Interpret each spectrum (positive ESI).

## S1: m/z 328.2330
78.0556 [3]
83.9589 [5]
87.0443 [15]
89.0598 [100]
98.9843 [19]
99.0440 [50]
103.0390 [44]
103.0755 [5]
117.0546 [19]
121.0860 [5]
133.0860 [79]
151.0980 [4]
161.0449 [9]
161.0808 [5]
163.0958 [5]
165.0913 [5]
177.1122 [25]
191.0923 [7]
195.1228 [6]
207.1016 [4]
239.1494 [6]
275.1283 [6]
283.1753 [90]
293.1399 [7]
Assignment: Likely formula C14H30O7 ([M+NH4]+, ion C14H34NO7+). A better scan would help confirm this. RT = 3.0 min.
Peaks: 283.1753 C12H27O7+ loss of C2H7N; 239.1494 C10H23O6+ loss of C4H11NO; 195.1228 C8H19O5+; 177.1122 C8H17O4+; 165.0913 C10H13O2+; 163.0958 C7H15O4+; 161.0808 C7H13O4+; 161.0449 C6H9O5+; 133.0860 C6H13O3+; 117.0546 C5H9O3+; 103.0755 C5H11O2+; 103.0390 C4H7O3+; 99.0440 C5H7O2+; 89.0598 C4H9O2+; 87.0443 C4H7O2+

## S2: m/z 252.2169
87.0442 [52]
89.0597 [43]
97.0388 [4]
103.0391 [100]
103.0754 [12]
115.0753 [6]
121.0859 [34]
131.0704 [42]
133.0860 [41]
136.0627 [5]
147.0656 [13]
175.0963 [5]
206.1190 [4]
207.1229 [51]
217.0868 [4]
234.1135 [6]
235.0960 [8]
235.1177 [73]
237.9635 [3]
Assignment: Best ion formula, uncertain: C12H30NO4+. Another ion of the same compound would help confirm this. RT = 3.0 min.
Peaks: 133.0860 C6H13O3+; 131.0704 C6H11O3+; 115.0753 C6H11O2+; 103.0754 C5H11O2+; 103.0391 C4H7O3+; 89.0597 C4H9O2+; 87.0442 C4H7O2+

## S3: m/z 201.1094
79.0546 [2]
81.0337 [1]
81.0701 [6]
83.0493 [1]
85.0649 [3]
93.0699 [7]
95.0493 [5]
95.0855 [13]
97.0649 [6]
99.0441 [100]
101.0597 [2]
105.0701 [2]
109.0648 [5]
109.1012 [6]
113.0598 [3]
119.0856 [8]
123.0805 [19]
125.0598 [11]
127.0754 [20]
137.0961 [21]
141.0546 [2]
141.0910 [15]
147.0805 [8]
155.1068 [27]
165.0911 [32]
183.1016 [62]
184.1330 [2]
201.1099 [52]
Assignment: Best ion formula, uncertain: C8H18NaO4+. Another ion of the same compound would help confirm this. RT = 3.1 min.
Peaks: 201.1099 C8H18NaO4+ precursor; 141.0910 C8H13O2+ loss of H5NaO2; 127.0754 C7H11O2+ loss of CH7NaO2; 123.0805 C8H11O+ loss of H7NaO3; 109.1012 C8H13+ loss of H5NaO4; 109.0648 C7H9O+ loss of CH9NaO3; 99.0441 C5H7O2+; 97.0649 C6H9O+; 95.0855 C7H11+; 95.0493 C6H7O+; 93.0699 C7H9+; 81.0701 C6H9+

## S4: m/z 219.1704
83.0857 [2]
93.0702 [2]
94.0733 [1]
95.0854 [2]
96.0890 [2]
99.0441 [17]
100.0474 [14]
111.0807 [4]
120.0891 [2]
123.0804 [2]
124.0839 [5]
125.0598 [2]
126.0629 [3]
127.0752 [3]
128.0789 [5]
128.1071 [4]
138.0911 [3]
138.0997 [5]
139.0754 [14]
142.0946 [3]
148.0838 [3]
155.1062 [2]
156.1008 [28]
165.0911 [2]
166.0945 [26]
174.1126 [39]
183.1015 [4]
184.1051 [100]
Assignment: Likely formula C10H19NO3 ([M+NH4]+, ion C10H23N2O3+). Much of the strong signal is not assigned to this ion. RT = 3.2 min

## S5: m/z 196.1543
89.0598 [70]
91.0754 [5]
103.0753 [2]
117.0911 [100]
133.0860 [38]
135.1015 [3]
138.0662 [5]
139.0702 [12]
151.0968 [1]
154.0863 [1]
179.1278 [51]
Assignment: Likely 2-[2-(2-Ethoxyethoxy)ethoxy]ethanol, CCOCCOCCOCCO (C8H18O4, [M+NH4]+). RT = 3.2 min.
Structure candidates for C8H18O4 [M+NH4]+, most likely first: 74% 2-[2-(2-Ethoxyethoxy)ethoxy]ethanol, CCOCCOCCOCCO; 26% none of these
Peaks: 179.1278 C8H19O4+ loss of NH3; 133.0860 C6H13O3+ loss of C2H9NO; 117.0911 C6H13O2+ loss of C2H9NO2; 91.0754 C4H11O2+; 89.0598 C4H9O2+

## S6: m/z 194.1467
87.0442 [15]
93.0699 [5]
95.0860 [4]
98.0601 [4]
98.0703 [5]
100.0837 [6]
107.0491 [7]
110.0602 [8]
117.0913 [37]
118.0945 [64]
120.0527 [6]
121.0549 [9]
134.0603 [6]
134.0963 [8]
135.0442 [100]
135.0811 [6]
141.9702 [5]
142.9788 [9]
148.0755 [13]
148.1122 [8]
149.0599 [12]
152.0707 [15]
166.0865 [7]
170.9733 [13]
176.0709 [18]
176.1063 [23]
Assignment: Composition C9H21O4+; not identified further. What was isolated is the M+1 isotope of that ion. RT = 3.3 min

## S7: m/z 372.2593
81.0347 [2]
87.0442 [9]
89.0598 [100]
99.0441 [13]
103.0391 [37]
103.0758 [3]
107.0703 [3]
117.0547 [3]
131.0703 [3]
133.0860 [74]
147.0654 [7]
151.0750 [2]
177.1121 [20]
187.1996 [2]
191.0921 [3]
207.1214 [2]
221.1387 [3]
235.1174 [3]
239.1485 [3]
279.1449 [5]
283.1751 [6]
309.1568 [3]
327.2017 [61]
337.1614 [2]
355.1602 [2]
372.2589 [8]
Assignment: Likely formula C16H34O8 ([M+NH4]+, ion C16H38NO8+). RT = 3.3 min.
Structure candidates for C16H34O8 [M+NH4]+, most likely first: 13% CCOCCOCCOCCOCCOCCOCCOCCO; 87% none of these
Peaks: 372.2589 C16H38NO8+ precursor; 327.2017 C14H31O8+ loss of C2H7N; 283.1751 C12H27O7+ loss of C4H11NO; 177.1121 C8H17O4+; 147.0654 C6H11O4+; 133.0860 C6H13O3+; 103.0391 C4H7O3+; 99.0441 C5H7O2+; 89.0598 C4H9O2+; 87.0442 C4H7O2+

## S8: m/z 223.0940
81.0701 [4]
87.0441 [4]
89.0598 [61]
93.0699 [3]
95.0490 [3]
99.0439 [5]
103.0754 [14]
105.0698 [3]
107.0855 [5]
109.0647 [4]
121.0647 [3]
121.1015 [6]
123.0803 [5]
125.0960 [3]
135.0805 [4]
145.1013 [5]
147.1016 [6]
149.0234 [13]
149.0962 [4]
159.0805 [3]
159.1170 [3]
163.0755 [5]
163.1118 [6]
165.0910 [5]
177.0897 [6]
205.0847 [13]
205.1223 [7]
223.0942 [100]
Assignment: Best ion formula, uncertain: C10H16NaO4+. RT = 3.4 min.
Peaks: 223.0942 C10H16NaO4+ precursor; 177.0897 C9H14NaO2+ loss of CH2O2; 165.0910 C10H13O2+ loss of H3NaO2; 163.0755 C10H11O2+ loss of H5NaO2; 149.0962 C10H13O+ loss of H3NaO3; 147.1016 C7H15O3+ loss of C3HNaO; 135.0805 C9H11O+ loss of CH5NaO3; 125.0960 C8H13O+ loss of C2H3NaO3; 123.0803 C8H11O+; 121.0647 C8H9O+; 109.0647 C7H9O+; 107.0855 C8H11+; 105.0698 C8H9+; 103.0754 C5H11O2+; 99.0439 C5H7O2+; 95.0490 C6H7O+; 93.0699 C7H9+; 89.0598 C4H9O2+; 87.0441 C4H7O2+; 81.0701 C6H9+

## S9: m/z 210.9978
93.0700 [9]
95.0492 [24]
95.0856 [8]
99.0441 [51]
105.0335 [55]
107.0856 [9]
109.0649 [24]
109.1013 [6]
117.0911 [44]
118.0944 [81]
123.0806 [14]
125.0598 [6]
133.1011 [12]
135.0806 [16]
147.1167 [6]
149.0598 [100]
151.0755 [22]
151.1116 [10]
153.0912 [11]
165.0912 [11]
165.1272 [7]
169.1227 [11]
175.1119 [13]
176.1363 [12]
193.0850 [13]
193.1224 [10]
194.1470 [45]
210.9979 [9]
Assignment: No confident match or formula. RT = 3.5 min

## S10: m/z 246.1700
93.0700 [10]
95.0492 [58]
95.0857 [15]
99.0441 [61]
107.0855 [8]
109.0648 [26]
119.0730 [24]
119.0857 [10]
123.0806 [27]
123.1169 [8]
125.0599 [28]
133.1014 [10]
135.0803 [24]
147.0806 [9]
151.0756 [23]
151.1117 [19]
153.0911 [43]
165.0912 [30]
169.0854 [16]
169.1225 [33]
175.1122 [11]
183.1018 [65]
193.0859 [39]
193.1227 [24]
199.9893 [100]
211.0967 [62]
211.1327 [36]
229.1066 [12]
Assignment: Composition C12H24NO4+; not identified further. RT = 3.5 min.
Peaks: 211.1327 C12H19O3+ loss of H2O + NH3; 193.1227 C12H17O2+ loss of 2 H2O + NH3; 183.1018 C10H15O3+ loss of C2H9NO; 175.1122 C12H15O+ loss of H9NO3; 169.1225 C10H17O2+ loss of C2H7NO2; 169.0854 C9H13O3+ loss of C3H11NO; 165.0912 C10H13O2+ loss of C2H11NO2; 153.0911 C9H13O2+ loss of C3H11NO2; 151.1117 C10H15O+ loss of C2H9NO3; 151.0756 C9H11O2+ loss of C3H13NO2; 147.0806 C10H11O+ loss of C2H13NO3; 135.0803 C9H11O+; 133.1014 C10H13+; 125.0599 C7H9O2+; 123.1169 C9H15+; 123.0806 C8H11O+; 119.0857 C9H11+; 109.0648 C7H9O+; 107.0855 C8H11+; 99.0441 C5H7O2+; 95.0857 C7H11+; 95.0492 C6H7O+; 93.0700 C7H9+

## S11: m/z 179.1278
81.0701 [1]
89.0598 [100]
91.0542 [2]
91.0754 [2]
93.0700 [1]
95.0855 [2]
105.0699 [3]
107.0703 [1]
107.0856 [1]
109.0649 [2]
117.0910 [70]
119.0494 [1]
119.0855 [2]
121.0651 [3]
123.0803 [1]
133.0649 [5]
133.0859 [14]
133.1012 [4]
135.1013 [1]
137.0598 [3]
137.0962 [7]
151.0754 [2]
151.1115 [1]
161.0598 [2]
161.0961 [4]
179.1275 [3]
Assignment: [M+H]+ of C8H18O4; a weak lead is 2-[2-(2-Ethoxyethoxy)ethoxy]ethanol, CCOCCOCCOCCO or something close to it. Class: Organooxygen compounds. RT = 3.5 min.
Structure candidates for C8H18O4 [M+H]+, most likely first: 28% 2-[2-(2-Ethoxyethoxy)ethoxy]ethanol, CCOCCOCCOCCO; 72% none of these
Peaks: 179.1275 C8H19O4+ precursor; 133.0859 C6H13O3+ loss of C2H6O; 117.0910 C6H13O2+ loss of C2H6O2; 89.0598 C4H9O2+ loss of C4H10O2

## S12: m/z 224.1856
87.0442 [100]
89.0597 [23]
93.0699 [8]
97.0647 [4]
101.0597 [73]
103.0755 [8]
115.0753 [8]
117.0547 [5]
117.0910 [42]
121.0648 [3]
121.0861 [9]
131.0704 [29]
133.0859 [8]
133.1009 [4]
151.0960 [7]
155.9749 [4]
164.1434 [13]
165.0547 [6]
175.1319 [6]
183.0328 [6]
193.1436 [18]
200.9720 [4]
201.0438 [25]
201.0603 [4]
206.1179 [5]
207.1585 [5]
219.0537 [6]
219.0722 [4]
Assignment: Likely formula C10H22O4 ([M+NH4]+, ion C10H26NO4+). RT = 3.5 min.
Peaks: 207.1585 C10H23O4+ loss of NH3; 193.1436 C9H21O4+ loss of CH5N; 151.0960 C6H15O4+ loss of C4H11N; 117.0910 C6H13O2+; 117.0547 C5H9O3+; 115.0753 C6H11O2+; 103.0755 C5H11O2+; 101.0597 C5H9O2+; 97.0647 C6H9O+; 93.0699 C7H9+; 89.0597 C4H9O2+; 87.0442 C4H7O2+

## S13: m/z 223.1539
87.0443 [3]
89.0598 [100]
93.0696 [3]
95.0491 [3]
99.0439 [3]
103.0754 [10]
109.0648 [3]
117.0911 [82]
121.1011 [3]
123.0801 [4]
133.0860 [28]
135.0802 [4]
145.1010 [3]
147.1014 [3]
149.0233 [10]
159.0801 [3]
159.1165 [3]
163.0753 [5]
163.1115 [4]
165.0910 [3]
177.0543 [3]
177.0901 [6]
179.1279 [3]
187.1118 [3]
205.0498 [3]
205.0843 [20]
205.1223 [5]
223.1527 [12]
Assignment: [M+H]+ of C10H22O5; best candidate, uncertain: 3,6,9,12-Tetraoxatetradecan-1-ol, CCOCCOCCOCCOCCO. RT = 3.5 min.
Structure candidates for C10H22O5 [M+H]+, most likely first: 56% 3,6,9,12-Tetraoxatetradecan-1-ol, CCOCCOCCOCCOCCO; 44% none of these
Peaks: 223.1527 C10H23O5+ precursor; 133.0860 C6H13O3+ loss of C4H10O2; 117.0911 C6H13O2+; 103.0754 C5H11O2+; 89.0598 C4H9O2+

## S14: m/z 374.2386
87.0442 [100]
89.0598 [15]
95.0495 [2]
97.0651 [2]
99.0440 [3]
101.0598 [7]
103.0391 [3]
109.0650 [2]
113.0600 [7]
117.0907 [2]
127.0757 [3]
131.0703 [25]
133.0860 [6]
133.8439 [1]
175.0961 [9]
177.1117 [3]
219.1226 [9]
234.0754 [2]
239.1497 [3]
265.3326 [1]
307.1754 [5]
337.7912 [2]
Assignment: Best ion formula, uncertain: C15H36NO9+. RT = 3.5 min.
Structure candidates for C15H32O9 [M+NH4]+, most likely first: 41% COC(O)COCCOCCOCCOCCOCCOCCO; 59% none of these
Peaks: 307.1754 C14H27O7+ loss of CH9NO2; 175.0961 C8H15O4+; 133.0860 C6H13O3+; 131.0703 C6H11O3+; 113.0600 C6H9O2+; 101.0598 C5H9O2+; 89.0598 C4H9O2+; 87.0442 C4H7O2+

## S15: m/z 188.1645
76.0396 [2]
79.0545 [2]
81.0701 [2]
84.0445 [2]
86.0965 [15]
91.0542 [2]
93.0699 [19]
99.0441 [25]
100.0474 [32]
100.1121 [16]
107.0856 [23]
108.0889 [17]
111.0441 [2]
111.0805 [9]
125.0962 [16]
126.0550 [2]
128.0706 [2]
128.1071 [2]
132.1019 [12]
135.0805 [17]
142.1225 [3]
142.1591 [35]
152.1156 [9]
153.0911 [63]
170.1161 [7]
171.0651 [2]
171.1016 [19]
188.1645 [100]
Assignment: Likely formula C10H21NO2 ([M+H]+, ion C10H22NO2+). Class: Carboxylic acids and derivatives. RT = 3.6 min.
Structure candidates for C10H21NO2 [M+H]+, most likely first: 26% 2-(dibutylamino)acetic acid, CCCCN(CCCC)CC(=O)O; 74% none of these
Peaks: 188.1645 C10H22NO2+ precursor; 142.1591 C9H20N+ loss of CH2O2; 142.1225 C8H16NO+ loss of C2H6O; 132.1019 C6H14NO2+ loss of C4H8; 125.0962 C8H13O+ loss of C2H9NO; 111.0805 C7H11O+ loss of C3H11NO; 107.0856 C8H11+ loss of C2H11NO2; 100.1121 C6H14N+ loss of C4H8O2; 99.0441 C5H7O2+ loss of C5H15N; 93.0699 C7H9+ loss of C3H13NO2; 86.0965 C5H12N+

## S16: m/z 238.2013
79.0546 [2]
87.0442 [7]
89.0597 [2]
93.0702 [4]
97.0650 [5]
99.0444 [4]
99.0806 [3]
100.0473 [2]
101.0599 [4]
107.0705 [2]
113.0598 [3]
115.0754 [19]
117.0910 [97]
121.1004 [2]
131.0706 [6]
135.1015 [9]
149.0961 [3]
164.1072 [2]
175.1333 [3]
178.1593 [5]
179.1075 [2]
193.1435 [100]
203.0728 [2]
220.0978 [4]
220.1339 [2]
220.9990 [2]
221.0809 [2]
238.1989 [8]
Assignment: Best ion formula, uncertain: C11H28NO4+. Class: Organooxygen compounds. RT = 3.6 min.
Structure candidates for C11H24O4 [M+NH4]+, most likely first: 12% 1-[1-(1-ethoxypropan-2-yloxy)propan-2-yloxy]propan-2-ol, CCOCC(C)OCC(C)OCC(C)O; 5% 3-[3-(3-ethoxypropoxy)propoxy]propan-1-ol, CCOCCCOCCCOCCCO; 83% none of these
Peaks: 238.1989 C11H28NO4+ precursor; 193.1435 C9H21O4+ loss of C2H7N; 135.1015 C6H15O3+; 117.0910 C6H13O2+; 115.0754 C6H11O2+; 101.0599 C5H9O2+; 97.0650 C6H9O+; 87.0442 C4H7O2+

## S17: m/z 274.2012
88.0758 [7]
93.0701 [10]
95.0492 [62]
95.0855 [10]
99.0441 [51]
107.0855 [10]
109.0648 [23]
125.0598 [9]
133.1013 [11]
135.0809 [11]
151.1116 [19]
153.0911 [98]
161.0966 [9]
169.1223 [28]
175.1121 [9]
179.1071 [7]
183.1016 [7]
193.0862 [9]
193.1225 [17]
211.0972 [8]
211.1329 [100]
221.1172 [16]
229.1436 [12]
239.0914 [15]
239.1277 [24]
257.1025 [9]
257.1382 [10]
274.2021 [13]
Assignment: Composition C14H28NO4+; not identified further. A better scan would help confirm this. RT = 3.6 min.
Peaks: 274.2021 C14H28NO4+ precursor; 229.1436 C12H21O4+ loss of C2H7N; 211.1329 C12H19O3+ loss of C2H9NO; 193.1225 C12H17O2+ loss of C2H11NO2; 179.1071 C11H15O2+ loss of C3H13NO2; 175.1121 C12H15O+ loss of C2H13NO3; 169.1223 C10H17O2+; 161.0966 C11H13O+; 135.0809 C9H11O+; 133.1013 C10H13+; 125.0598 C7H9O2+; 109.0648 C7H9O+; 107.0855 C8H11+; 99.0441 C5H7O2+; 95.0855 C7H11+; 95.0492 C6H7O+; 93.0701 C7H9+

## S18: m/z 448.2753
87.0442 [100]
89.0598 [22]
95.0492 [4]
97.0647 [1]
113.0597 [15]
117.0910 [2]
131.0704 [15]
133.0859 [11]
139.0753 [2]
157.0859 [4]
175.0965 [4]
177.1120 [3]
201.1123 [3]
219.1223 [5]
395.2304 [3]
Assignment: Best ion formula, uncertain: C18H42NO11+. RT = 3.7 min.
Peaks: 219.1223 C10H19O5+; 175.0965 C8H15O4+; 133.0859 C6H13O3+; 131.0704 C6H11O3+; 113.0597 C6H9O2+; 95.0492 C6H7O+; 89.0598 C4H9O2+; 87.0442 C4H7O2+

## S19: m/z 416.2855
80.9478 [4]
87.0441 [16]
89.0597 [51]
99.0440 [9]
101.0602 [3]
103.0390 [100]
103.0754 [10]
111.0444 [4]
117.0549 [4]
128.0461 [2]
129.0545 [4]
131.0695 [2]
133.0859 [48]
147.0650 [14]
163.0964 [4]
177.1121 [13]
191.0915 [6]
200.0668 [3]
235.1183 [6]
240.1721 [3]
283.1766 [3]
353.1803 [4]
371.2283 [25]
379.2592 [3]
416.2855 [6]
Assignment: Likely formula C18H38O9 ([M+NH4]+, ion C18H42NO9+). Class: Organooxygen compounds. RT = 3.7 min.
Peaks: 416.2855 C18H42NO9+ precursor; 371.2283 C16H35O9+ loss of C2H7N; 191.0915 C8H15O5+; 177.1121 C8H17O4+; 163.0964 C7H15O4+; 147.0650 C6H11O4+; 133.0859 C6H13O3+; 129.0545 C6H9O3+; 103.0754 C5H11O2+; 103.0390 C4H7O3+; 99.0440 C5H7O2+; 89.0597 C4H9O2+; 87.0441 C4H7O2+

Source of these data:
Source given for the study: environmental samples
Instrument: Q Exactive
Study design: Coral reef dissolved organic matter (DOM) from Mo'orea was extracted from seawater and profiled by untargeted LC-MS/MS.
Setting: coral reef, Mo'orea
Material: seawater DOM (PPL extract)
Method: Q Exactive LC-MS/MS, PPL extract
Title: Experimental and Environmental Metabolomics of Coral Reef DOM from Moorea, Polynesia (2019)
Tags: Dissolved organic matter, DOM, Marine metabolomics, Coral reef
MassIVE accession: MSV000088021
